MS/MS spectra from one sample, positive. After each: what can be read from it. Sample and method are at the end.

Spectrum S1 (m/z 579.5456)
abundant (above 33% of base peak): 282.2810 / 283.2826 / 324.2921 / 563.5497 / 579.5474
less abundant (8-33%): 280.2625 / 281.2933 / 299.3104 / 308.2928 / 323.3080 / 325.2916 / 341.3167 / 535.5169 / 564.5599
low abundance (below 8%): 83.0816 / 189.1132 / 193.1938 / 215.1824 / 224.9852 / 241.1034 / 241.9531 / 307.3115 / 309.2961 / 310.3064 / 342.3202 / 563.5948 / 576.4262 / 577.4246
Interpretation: C36H71N2O3+; most likely C36H70N2O3 as [M+H]+. No structure assigned. This scan alone may not settle the call. Eluted at 513 s.
Candidates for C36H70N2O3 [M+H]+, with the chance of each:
  CCCCCCCCCCCCCCCC(=O)NCCN(C(C)=O)C(=O)CCCCCCCCCCCCCCC (in silico) (0.10)
  none of these (0.90)
Peak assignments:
  m/z 579.5474 C36H71N2O3+ (precursor)
  m/z 341.3167 C20H41N2O2+
  m/z 324.2921 C20H38NO2+
  m/z 323.3080 C20H39N2O+
  m/z 282.2810 C18H36NO+
  m/z 280.2625 C18H34NO+

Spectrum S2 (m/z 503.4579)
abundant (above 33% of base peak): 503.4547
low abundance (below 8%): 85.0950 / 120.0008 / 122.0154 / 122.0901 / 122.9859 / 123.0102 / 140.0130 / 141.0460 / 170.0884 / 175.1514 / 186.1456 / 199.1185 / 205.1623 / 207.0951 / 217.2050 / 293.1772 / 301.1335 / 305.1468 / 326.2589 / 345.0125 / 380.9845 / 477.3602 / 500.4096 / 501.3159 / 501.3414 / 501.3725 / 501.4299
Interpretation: The ion is C30H60N2NaO2+. This ion alone may not settle the call. Eluted at 518 s.

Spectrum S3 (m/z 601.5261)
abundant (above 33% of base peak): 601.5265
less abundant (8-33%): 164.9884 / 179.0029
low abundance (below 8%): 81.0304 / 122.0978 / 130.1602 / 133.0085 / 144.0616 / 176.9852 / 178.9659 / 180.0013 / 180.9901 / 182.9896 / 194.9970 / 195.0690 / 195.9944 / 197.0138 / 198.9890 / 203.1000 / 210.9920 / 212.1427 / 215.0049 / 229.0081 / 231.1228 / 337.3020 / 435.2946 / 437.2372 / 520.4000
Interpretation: Best ion formula, uncertain: C36H70N2NaO3+. This ion alone may not settle the call. Eluted at 520 s.

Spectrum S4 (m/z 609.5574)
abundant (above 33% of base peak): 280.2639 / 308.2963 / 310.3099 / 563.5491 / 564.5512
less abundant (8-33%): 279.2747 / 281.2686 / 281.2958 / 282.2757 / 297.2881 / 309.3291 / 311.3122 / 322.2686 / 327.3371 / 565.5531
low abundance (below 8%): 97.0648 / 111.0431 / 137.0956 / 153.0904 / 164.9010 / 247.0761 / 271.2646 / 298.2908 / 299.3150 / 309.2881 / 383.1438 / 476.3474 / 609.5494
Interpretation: Mass differences fit CH2O2 to 563.5491. Candidate ion formulas, none certain: C37H73N2O4+ (68% of fragment height). The first would be C37H72N2O4 as [M+H]+. Under C37H73N2O4+: fragment formulas: 563.5491 C36H71N2O2+, 327.3371 C20H43N2O+, 310.3099 C20H40NO+, 309.3291 C20H41N2+, 308.2963 C20H38NO+, 281.2958 C18H37N2+, 280.2639 C18H34NO+, 271.2646 C17H35O2+, 153.0904 C9H13O2+, 137.0956 C9H13O+, 97.0648 C6H9O+. Eluted at 544 s.

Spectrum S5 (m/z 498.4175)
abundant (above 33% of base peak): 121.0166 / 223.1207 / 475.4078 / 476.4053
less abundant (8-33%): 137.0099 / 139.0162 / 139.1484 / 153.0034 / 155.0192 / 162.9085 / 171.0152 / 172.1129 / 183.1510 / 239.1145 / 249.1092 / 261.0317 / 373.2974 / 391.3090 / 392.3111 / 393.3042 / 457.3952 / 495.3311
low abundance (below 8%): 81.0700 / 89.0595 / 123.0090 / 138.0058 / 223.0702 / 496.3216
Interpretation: Fragments with one fitting formula: 172.1129 C12H14N+, 139.1484 C10H19+, 89.0595 C4H9O2+, 81.0700 C6H9+. Eluted at 550 s.

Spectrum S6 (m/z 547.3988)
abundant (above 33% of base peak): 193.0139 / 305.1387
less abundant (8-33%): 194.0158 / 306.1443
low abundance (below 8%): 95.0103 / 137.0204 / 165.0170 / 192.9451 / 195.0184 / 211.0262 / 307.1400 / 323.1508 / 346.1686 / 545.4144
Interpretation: C33H55O6+; most likely C33H54O6 as [M+H]+. No structure assigned. Eluted at 553 s.
Candidates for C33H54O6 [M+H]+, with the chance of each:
  Tris(2-ethylhexyl)trimellitate, CCCCC(CC)COC(=O)c1ccc(C(=O)OCC(CC)CCCC)c(C(=O)OCC(CC)CCCC)c1 (0.27)
  trioctyl benzene-1,2,4-tricarboxylate, CCCCCCCCOC(=O)c1ccc(C(=O)OCCCCCCCC)c(C(=O)OCCCCCCCC)c1 (0.19)
  tris(6-methylheptyl) benzene-1,2,4-tricarboxylate, CC(C)CCCCCOC(=O)c1ccc(C(=O)OCCCCCC(C)C)c(C(=O)OCCCCCC(C)C)c1 (0.05)
  trioctan-2-yl benzene-1,2,4-tricarboxylate, CCCCCCC(C)OC(=O)c1ccc(C(=O)OC(C)CCCCCC)c(C(=O)OC(C)CCCCCC)c1 (0.04)
  none of these (0.45)
Peak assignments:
  m/z 323.1508 C17H23O6+
  m/z 305.1387 C17H21O5+
  m/z 193.0139 C9H5O5+

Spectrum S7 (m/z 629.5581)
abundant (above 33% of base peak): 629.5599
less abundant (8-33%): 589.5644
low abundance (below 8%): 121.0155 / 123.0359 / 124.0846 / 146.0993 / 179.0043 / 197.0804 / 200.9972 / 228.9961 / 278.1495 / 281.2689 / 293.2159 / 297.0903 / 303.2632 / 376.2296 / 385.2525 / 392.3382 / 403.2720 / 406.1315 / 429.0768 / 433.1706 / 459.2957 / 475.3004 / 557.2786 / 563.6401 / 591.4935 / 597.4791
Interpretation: Best ion formula, uncertain: C38H74N2NaO3+. This ion alone may not settle the call. Eluted at 555 s.

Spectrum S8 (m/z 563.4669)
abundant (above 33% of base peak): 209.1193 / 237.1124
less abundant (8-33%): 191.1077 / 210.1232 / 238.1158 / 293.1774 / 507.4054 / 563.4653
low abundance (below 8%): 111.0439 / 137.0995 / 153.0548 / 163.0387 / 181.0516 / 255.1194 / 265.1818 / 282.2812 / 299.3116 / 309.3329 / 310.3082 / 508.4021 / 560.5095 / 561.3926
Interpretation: Best ion formula, uncertain: C35H63O5+. Eluted at 564 s.
Peak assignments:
  m/z 563.4653 C35H63O5+ (precursor)
  m/z 507.4054 C31H55O5+ (loss of C4H8)
  m/z 293.1774 C17H25O4+
  m/z 237.1124 C13H17O4+
  m/z 209.1193 C12H17O3+
  m/z 191.1077 C12H15O2+
  m/z 153.0548 C8H9O3+
  m/z 111.0439 C6H7O2+

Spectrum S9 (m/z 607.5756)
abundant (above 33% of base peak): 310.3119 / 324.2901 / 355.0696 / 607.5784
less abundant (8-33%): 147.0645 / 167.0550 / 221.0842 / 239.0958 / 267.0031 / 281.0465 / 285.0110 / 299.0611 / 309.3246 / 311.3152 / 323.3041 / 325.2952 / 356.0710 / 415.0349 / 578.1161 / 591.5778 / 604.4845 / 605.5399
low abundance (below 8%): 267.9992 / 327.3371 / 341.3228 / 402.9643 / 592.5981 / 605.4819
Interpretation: Reads as siloxane background ion. Eluted at 567 s.

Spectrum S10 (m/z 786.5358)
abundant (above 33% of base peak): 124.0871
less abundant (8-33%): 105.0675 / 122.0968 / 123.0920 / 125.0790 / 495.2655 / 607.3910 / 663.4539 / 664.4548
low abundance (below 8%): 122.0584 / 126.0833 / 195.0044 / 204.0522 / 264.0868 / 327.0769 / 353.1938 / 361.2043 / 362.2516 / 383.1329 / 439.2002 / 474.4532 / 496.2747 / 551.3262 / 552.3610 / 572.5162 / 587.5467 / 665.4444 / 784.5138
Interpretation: Fragments with one fitting formula: 123.0920 C7H11N2+, 122.0968 C8H12N+. Eluted at 576 s.

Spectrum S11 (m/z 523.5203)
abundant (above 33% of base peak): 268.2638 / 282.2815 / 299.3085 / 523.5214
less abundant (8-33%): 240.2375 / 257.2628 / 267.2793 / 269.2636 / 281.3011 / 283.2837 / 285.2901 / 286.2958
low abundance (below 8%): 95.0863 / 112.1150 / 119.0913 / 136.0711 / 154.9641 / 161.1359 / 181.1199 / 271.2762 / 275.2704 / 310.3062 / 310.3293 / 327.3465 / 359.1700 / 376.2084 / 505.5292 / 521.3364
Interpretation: Candidate ion formulas, none certain: C33H67N2O2+ (47% of fragment height). Eluted at 586 s.

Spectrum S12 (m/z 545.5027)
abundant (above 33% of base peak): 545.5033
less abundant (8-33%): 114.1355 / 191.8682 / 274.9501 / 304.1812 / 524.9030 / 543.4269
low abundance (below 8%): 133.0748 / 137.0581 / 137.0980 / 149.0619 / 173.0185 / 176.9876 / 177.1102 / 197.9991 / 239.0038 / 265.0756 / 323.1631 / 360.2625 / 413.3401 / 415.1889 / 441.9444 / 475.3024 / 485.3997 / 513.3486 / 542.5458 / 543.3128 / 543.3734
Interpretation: The ion is C33H66N2NaO2+. This ion alone may not settle the call. Eluted at 586 s.

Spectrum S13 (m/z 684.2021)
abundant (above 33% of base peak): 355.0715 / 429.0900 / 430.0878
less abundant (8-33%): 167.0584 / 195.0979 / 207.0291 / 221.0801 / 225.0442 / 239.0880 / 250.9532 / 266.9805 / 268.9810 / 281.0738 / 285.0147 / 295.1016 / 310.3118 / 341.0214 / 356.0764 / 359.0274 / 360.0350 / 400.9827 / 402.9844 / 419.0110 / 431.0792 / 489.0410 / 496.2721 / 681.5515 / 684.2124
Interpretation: Reads as siloxane background ion. This scan alone may not settle the call. Eluted at 591 s.

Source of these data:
Species named by the depositors: Homo sapiens
Mass spectrometer: maXis
Run details: medium: brain heart infusion broth; extract: SPE, 100% methanol elution; material: culture supernatant; method: C18 reverse phase, positive ESI, maXis Impact HD; strain: Lactobacillus crispatus EX533959VC07; setting: aerobic
Title: HMP cultures full set
Accession: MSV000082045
